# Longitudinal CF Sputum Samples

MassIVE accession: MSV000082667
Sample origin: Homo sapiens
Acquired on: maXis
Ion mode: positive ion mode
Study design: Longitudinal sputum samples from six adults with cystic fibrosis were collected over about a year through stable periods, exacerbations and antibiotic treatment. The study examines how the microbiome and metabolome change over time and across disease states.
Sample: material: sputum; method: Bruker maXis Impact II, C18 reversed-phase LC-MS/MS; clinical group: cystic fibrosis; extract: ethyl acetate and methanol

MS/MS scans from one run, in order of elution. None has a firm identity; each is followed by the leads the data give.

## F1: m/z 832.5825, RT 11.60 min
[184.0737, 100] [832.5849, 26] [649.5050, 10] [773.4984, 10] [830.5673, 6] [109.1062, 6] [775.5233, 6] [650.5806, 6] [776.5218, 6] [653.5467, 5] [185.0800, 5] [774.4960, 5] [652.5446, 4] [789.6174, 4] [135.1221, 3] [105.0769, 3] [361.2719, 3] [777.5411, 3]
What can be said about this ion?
Ion C48H83NO8P+, likely [M+H]+ of C48H82NO8P; structure open. Likely class: Glycerophospholipids. Confidence 0.95.
Peak assignments: m/z 832.5849 C48H83NO8P+ (precursor) | m/z 776.5218 C44H75NO8P+ | m/z 775.5233 C45H76O8P+

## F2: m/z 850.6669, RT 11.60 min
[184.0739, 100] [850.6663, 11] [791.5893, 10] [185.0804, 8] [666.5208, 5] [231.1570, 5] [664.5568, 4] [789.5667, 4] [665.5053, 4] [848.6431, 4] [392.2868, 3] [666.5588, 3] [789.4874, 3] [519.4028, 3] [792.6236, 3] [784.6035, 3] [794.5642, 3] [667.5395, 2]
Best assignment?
Ion C50H93NO7P+, likely [M+H]+ of C50H92NO7P; structure open. Confidence 0.75.
Peak assignments: m/z 850.6663 C50H93NO7P+ (precursor) | m/z 791.5893 C47H84O7P+ | m/z 666.5208 C39H73NO5P+ | m/z 185.0804 C9H13O4+

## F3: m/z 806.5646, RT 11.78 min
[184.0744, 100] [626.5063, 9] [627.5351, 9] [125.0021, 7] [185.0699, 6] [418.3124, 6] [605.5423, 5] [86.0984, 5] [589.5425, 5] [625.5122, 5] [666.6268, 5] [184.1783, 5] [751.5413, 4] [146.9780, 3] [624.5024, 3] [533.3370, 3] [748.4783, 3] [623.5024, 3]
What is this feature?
Ion C46H81NO8P+, likely [M+H]+ of C46H80NO8P; structure open. Likely class: Glycerophospholipids. Confidence 0.83.
Peak assignments: m/z 627.5351 C41H71O4+ | m/z 418.3124 C29H40NO+

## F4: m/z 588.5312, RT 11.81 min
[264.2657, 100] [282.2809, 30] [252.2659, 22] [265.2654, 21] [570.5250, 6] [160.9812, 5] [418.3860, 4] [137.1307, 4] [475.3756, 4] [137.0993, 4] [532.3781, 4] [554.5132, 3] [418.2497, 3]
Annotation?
Composition C38H70NO3+; not identified further. A better scan would help confirm this. Much of the strong signal is not assigned to this ion.

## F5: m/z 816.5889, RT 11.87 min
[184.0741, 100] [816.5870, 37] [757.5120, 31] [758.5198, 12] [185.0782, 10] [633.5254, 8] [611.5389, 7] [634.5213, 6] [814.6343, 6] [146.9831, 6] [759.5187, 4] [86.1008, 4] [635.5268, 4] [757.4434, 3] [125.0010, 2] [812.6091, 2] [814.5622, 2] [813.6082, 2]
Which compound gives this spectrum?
Best ion formula, uncertain: C46H84NNaO7P+. Likely class: Glycerophospholipids. Confidence 0.66.
Peak assignments: m/z 816.5870 C46H84NNaO7P+ (precursor) | m/z 758.5198 C43H76NaO7P+• | m/z 757.5120 C43H75NaO7P+ | m/z 146.9831 C4H4O4P+

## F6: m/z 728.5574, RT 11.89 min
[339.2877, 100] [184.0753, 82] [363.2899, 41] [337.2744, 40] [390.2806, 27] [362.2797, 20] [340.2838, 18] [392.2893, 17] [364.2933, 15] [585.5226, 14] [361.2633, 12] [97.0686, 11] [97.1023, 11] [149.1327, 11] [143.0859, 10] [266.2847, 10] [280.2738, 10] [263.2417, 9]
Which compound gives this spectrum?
Best ion formula, uncertain: C41H79NO7P+. Likely class: Glycerophospholipids. Confidence 0.78.
Peak assignments: m/z 585.5226 C39H69O3+ | m/z 392.2893 C20H43NO4P+ | m/z 390.2806 C27H36NO+ | m/z 363.2899 C23H39O3+ | m/z 362.2797 C19H41NO3P+ | m/z 340.2838 C20H38NO3+ | m/z 339.2877 C21H39O3+ | m/z 337.2744 C21H37O3+ | m/z 266.2847 C18H36N+ | m/z 149.1327 C11H17+ | m/z 143.0859 C11H11+

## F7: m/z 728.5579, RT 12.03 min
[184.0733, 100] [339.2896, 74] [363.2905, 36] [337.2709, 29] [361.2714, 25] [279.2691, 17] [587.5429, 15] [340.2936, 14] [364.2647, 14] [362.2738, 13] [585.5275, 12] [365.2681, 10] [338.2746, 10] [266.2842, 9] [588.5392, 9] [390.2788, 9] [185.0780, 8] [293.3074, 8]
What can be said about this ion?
Best ion formula, uncertain: C41H79NO7P+. Likely class: Glycerophospholipids. Confidence 0.74.
Peak assignments: m/z 587.5429 C39H71O3+ | m/z 585.5275 C39H69O3+ | m/z 365.2681 C22H37O4+ | m/z 364.2647 C25H34NO+ | m/z 363.2905 C23H39O3+ | m/z 361.2714 C23H37O3+ | m/z 339.2896 C21H39O3+ | m/z 337.2709 C21H37O3+ | m/z 279.2691 C19H35O+ | m/z 266.2842 C18H36N+

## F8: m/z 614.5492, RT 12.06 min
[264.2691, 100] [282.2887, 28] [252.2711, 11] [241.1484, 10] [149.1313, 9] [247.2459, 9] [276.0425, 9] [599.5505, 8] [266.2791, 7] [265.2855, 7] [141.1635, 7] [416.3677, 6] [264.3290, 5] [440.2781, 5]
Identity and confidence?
Likely the lipid Cer 40:5;O2 (C40H71NO3, [M+H]+). Confidence 0.71.
Peak assignments: m/z 264.2691 C18H34N+ | m/z 149.1313 C11H17+ | m/z 141.1635 C10H21+

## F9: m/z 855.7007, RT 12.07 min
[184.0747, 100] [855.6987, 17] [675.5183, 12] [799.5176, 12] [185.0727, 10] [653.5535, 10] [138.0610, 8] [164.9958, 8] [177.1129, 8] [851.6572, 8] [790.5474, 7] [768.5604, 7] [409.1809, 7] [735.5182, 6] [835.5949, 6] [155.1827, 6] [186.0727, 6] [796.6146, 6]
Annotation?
Tentatively the lipid PC O-42:3 (C50H96NO7P, [M+H]+). What was isolated is the M+1 isotope of that ion. Confidence 0.61.

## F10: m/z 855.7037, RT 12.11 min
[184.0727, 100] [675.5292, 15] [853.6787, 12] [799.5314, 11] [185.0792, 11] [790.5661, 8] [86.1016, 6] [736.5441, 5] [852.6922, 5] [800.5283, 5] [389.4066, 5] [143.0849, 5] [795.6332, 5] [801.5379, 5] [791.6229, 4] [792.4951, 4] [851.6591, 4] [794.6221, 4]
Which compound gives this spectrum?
Best ion formula, uncertain: C50H97NO7P+. What was isolated is the M+1 isotope of that ion. Confidence 0.50.

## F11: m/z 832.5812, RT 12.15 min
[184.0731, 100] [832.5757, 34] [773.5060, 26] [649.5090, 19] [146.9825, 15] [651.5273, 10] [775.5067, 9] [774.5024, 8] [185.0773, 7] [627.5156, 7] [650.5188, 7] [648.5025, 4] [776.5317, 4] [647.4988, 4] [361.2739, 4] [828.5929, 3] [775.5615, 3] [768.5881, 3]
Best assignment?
Best ion formula, uncertain: C46H84NNaO8P+. Confidence 0.61.
Peak assignments: m/z 832.5757 C46H84NNaO8P+ (precursor) | m/z 774.5024 C42H74NNaO8P+ | m/z 773.5060 C43H75NaO8P+ | m/z 146.9825 C2H5NaO4P+

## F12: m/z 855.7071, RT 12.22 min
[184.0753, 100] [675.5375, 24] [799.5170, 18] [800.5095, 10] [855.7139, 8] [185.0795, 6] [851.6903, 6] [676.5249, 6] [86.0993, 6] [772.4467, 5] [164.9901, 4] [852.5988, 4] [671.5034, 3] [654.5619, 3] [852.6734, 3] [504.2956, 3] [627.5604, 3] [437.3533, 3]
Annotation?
Tentatively the lipid PC O-42:3 (C50H96NO7P, [M+H]+). What was isolated is the M+1 isotope of that ion. Confidence 0.54.

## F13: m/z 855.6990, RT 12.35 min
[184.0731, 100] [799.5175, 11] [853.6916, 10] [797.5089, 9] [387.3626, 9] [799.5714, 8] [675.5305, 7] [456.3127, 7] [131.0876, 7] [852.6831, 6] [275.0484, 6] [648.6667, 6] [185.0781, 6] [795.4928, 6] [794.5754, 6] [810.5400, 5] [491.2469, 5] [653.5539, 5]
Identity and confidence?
Tentatively the lipid PC O-42:3 (C50H96NO7P, [M+H]+). What was isolated is the M+1 isotope of that ion. Confidence 0.60.

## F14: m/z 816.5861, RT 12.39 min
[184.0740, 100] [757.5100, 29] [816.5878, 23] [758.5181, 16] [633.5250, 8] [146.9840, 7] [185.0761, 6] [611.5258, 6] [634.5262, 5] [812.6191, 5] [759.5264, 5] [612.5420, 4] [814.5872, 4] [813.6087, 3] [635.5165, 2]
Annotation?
Best ion formula, uncertain: C46H84NNaO7P+. Likely class: Glycerophospholipids. Confidence 0.66.
Peak assignments: m/z 816.5878 C46H84NNaO7P+ (precursor) | m/z 759.5264 C43H77NaO7P+ | m/z 758.5181 C43H76NaO7P+• | m/z 757.5100 C43H75NaO7P+ | m/z 634.5262 C37H74NNaO3P+ | m/z 146.9840 C4H4O4P+

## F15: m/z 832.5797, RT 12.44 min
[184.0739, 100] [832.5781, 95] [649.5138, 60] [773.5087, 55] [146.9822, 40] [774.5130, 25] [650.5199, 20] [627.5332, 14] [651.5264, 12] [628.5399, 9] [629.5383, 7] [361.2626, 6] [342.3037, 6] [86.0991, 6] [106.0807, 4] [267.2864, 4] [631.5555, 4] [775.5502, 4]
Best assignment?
Best ion formula, uncertain: C46H84NNaO8P+. Confidence 0.61.
Peak assignments: m/z 832.5781 C46H84NNaO8P+ (precursor) | m/z 773.5087 C43H75NaO8P+ | m/z 146.9822 C2H5NaO4P+
